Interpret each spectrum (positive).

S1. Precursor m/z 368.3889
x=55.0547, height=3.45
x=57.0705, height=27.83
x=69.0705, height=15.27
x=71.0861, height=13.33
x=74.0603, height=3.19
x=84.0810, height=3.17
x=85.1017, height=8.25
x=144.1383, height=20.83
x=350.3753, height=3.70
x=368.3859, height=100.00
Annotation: By mass alone: 144.1383 C8H18NO+, 85.1017 C6H13+, 84.0810 C5H10N+, 74.0603 C3H8NO+, 71.0861 C5H11+, 69.0705 C5H9+, 55.0547 C4H7+. tR 413 s.

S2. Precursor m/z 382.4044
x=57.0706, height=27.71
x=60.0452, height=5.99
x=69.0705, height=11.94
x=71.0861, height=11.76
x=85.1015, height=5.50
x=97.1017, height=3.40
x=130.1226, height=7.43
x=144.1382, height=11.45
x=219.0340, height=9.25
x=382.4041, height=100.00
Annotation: C25H52NO+; most likely C25H51NO as [M+H]+. No structure assigned. Confidence 0.86. tR 432 s.
Assigned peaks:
- 57.0706 C4H9+
- 60.0452 C2H6NO+
- 69.0705 C5H9+
- 71.0861 C5H11+
- 85.1015 C6H13+
- 97.1017 C7H13+
- 130.1226 C7H16NO+
- 144.1382 C8H18NO+
- 382.4041 C25H52NO+ (precursor)

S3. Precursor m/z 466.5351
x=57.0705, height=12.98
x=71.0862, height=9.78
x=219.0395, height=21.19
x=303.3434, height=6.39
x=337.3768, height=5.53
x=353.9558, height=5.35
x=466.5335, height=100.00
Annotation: The ion is C32H68N+. This scan alone may not settle the call. tR 396 s.

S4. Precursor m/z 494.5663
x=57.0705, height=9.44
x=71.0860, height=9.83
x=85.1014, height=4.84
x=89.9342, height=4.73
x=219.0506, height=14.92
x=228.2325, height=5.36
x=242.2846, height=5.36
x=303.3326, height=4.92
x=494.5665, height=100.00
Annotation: The ion is C34H72N+. tR 433 s.

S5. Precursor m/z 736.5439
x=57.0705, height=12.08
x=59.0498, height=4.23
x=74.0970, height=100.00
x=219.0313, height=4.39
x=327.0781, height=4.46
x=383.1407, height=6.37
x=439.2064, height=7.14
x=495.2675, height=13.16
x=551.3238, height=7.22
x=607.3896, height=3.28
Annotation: By mass alone: 74.0970 C4H12N+, 57.0705 C4H9+. tR 426 s.

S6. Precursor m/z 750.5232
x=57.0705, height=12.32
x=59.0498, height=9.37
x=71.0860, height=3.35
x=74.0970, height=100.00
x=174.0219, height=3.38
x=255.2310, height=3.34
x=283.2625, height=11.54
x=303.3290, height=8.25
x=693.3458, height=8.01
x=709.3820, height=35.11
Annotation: By mass alone: 74.0970 C4H12N+, 59.0498 C3H7O+, 57.0705 C4H9+. tR 392 s.

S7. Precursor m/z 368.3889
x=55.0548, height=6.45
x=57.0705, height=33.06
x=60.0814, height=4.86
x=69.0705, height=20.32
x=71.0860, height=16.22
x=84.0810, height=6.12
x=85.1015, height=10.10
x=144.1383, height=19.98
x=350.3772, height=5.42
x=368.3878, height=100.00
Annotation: C24H50NO+; most likely C24H49NO as [M+H]+. No structure assigned. Confidence 0.77. tR 418 s.
Assigned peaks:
- 55.0548 C4H7+
- 57.0705 C4H9+
- 60.0814 C3H10N+
- 69.0705 C5H9+
- 71.0860 C5H11+
- 84.0810 C5H10N+
- 85.1015 C6H13+
- 144.1383 C8H18NO+
- 368.3878 C24H50NO+ (precursor)

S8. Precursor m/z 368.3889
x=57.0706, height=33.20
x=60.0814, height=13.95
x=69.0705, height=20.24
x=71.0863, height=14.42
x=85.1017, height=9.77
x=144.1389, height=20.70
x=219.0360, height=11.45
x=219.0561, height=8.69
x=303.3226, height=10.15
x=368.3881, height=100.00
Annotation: C24H50NO+; most likely C24H49NO as [M+H]+. No structure assigned. Confidence 0.75. tR 423 s.
Assigned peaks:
- 57.0706 C4H9+
- 60.0814 C3H10N+
- 69.0705 C5H9+
- 71.0863 C5H11+
- 85.1017 C6H13+
- 144.1389 C8H18NO+
- 368.3881 C24H50NO+ (precursor)

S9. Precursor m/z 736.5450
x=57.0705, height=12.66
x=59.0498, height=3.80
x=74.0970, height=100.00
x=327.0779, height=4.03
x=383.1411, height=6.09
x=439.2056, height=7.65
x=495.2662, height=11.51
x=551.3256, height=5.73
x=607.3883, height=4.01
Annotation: By mass alone: 74.0970 C4H12N+, 57.0705 C4H9+. tR 421 s.

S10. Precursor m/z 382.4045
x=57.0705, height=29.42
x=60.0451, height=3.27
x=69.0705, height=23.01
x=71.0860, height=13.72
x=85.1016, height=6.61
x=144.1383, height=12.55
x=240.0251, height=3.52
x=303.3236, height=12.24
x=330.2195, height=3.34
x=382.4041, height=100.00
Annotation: C25H52NO+; most likely C25H51NO as [M+H]+. No structure assigned. Confidence 0.86. tR 422 s.
Assigned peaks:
- 57.0705 C4H9+
- 60.0451 C2H6NO+
- 69.0705 C5H9+
- 71.0860 C5H11+
- 85.1016 C6H13+
- 144.1383 C8H18NO+
- 382.4041 C25H52NO+ (precursor)

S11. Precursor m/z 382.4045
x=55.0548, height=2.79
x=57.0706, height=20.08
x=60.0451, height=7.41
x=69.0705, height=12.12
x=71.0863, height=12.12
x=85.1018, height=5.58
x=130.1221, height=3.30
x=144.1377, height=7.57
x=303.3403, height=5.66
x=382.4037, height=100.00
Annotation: C25H52NO+; most likely C25H51NO as [M+H]+. No structure assigned. Confidence 0.87. tR 427 s.
Assigned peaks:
- 55.0548 C4H7+
- 57.0706 C4H9+
- 60.0451 C2H6NO+
- 69.0705 C5H9+
- 71.0863 C5H11+
- 85.1018 C6H13+
- 130.1221 C7H16NO+
- 382.4037 C25H52NO+ (precursor)

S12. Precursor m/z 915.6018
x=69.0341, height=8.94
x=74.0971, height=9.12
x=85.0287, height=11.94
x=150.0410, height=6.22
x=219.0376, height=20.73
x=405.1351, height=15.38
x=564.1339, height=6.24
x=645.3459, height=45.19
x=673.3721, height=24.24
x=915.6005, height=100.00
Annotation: By mass alone: 85.0287 C4H5O2+, 74.0971 C4H12N+, 69.0341 C4H5O+. tR 434 s.

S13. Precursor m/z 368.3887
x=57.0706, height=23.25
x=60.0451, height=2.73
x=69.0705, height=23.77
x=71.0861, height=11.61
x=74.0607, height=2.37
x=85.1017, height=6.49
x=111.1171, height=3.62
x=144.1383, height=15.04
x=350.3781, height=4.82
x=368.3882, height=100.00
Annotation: C24H50NO+; most likely C24H49NO as [M+H]+. No structure assigned. Confidence 0.77. tR 397 s.
Assigned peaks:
- 57.0706 C4H9+
- 60.0451 C2H6NO+
- 69.0705 C5H9+
- 71.0861 C5H11+
- 74.0607 C3H8NO+
- 85.1017 C6H13+
- 111.1171 C8H15+
- 144.1383 C8H18NO+
- 350.3781 C24H48N+ (H2O lost)
- 368.3882 C24H50NO+ (precursor)

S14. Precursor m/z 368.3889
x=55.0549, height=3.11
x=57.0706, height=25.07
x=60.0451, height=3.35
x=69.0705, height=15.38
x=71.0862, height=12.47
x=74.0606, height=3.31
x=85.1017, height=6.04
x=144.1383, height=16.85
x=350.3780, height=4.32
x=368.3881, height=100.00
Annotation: C24H50NO+; most likely C24H49NO as [M+H]+. No structure assigned. Confidence 0.78. tR 407 s.
Assigned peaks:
- 55.0549 C4H7+
- 57.0706 C4H9+
- 60.0451 C2H6NO+
- 69.0705 C5H9+
- 71.0862 C5H11+
- 74.0606 C3H8NO+
- 85.1017 C6H13+
- 144.1383 C8H18NO+
- 368.3881 C24H50NO+ (precursor)

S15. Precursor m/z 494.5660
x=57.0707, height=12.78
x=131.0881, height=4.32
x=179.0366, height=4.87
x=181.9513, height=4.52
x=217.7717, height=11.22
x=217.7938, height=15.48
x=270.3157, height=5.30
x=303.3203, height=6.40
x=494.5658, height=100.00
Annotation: Tentative composition C34H72N+. tR 449 s.

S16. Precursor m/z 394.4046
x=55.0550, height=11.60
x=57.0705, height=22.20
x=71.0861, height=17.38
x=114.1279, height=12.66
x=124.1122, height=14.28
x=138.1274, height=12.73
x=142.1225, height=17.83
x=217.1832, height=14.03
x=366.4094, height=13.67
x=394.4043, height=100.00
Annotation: C26H52NO+; most likely C26H51NO as [M+H]+. No structure assigned. Confidence 0.81. tR 419 s.
Assigned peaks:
- 55.0550 C4H7+
- 57.0705 C4H9+
- 71.0861 C5H11+
- 114.1279 C7H16N+
- 124.1122 C8H14N+
- 138.1274 C9H16N+
- 142.1225 C8H16NO+
- 366.4094 C25H52N+ (CO lost)
- 394.4043 C26H52NO+ (precursor)

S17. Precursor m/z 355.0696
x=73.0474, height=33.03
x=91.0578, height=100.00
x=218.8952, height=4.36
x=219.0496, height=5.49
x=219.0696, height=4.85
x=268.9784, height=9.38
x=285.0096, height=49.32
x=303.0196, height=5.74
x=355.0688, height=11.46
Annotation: Likely siloxane background ion. Confidence 0.95. tR 526 s.

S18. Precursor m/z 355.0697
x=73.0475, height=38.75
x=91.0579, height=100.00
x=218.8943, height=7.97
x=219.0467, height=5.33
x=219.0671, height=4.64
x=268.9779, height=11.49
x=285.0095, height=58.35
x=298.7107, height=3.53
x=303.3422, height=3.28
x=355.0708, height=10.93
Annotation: Likely siloxane background ion. Confidence 0.95. tR 521 s.

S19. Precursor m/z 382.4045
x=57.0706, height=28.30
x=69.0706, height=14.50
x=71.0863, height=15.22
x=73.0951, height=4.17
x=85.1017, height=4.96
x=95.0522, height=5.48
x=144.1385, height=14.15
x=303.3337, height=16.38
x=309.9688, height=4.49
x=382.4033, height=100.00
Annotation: C25H52NO+; most likely C25H51NO as [M+H]+. No structure assigned. Confidence 0.83. tR 416 s.
Assigned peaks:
- 57.0706 C4H9+
- 69.0706 C5H9+
- 71.0863 C5H11+
- 85.1017 C6H13+
- 144.1385 C8H18NO+
- 382.4033 C25H52NO+ (precursor)

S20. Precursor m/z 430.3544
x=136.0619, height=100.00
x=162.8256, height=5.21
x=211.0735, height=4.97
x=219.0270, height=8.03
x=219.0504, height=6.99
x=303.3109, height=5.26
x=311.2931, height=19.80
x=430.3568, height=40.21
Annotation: By mass alone: 136.0619 C5H6N5+. Commonly read as 136.0619 (protonated adenine), though other structures fit. Candidate ion formulas, none certain: C25H44N5O+ (54% of fragment height). tR 410 s.

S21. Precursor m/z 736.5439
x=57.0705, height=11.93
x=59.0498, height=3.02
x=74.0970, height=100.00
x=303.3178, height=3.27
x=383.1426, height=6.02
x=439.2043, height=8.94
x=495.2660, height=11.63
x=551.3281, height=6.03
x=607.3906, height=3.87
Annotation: By mass alone: 74.0970 C4H12N+, 57.0705 C4H9+. tR 415 s.

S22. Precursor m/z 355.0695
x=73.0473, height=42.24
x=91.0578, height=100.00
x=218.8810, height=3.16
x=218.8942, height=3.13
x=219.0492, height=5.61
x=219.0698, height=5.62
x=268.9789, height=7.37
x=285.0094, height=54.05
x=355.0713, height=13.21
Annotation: Likely siloxane background ion. Confidence 0.95. tR 516 s.

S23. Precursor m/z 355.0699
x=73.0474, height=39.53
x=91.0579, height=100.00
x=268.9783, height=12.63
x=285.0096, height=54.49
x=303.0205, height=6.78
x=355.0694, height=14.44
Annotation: Likely siloxane background ion. Confidence 0.95. tR 481 s.

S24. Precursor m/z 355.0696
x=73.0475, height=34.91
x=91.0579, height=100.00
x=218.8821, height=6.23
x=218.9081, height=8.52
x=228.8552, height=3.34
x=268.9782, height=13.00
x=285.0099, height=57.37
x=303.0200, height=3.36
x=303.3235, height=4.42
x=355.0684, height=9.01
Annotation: Likely siloxane background ion. Confidence 0.95. tR 532 s.

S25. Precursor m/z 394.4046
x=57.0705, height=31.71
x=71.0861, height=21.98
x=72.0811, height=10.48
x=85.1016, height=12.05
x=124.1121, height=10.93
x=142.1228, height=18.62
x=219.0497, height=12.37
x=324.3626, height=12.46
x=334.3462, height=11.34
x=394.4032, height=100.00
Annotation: C26H52NO+; most likely C26H51NO as [M+H]+. No structure assigned. Confidence 0.80. tR 414 s.
Assigned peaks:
- 57.0705 C4H9+
- 71.0861 C5H11+
- 72.0811 C4H10N+
- 85.1016 C6H13+
- 124.1121 C8H14N+
- 142.1228 C8H16NO+
- 324.3626 C22H46N+ (C4H6O lost)
- 394.4032 C26H52NO+ (precursor)

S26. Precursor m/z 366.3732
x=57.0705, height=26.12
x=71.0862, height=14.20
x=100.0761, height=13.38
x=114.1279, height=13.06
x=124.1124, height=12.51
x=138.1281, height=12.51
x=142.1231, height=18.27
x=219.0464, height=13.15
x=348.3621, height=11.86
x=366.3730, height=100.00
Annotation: Tentative composition C24H48NO+. Confidence 0.81. tR 386 s.
Assigned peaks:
- 57.0705 C4H9+
- 71.0862 C5H11+
- 100.0761 C5H10NO+
- 114.1279 C7H16N+
- 124.1124 C8H14N+
- 138.1281 C9H16N+
- 142.1231 C8H16NO+
- 366.3730 C24H48NO+ (precursor)

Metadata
Organism: Staphylococcus
MS platform: Q Exactive HF
Study design: Butanol-extracted peptides from bacterial culture supernatants of Staphylococcus were analysed by non-targeted LC-MS/MS. The design includes heterologous expression of an antimicrobial peptide gene cluster and knockouts of individual cluster genes, plus cultures in different media.
Preparation in this study: Butanol extraction of culture supernatant; LC-MS/MS on Q Exactive HF.
Medium: BHI
Study: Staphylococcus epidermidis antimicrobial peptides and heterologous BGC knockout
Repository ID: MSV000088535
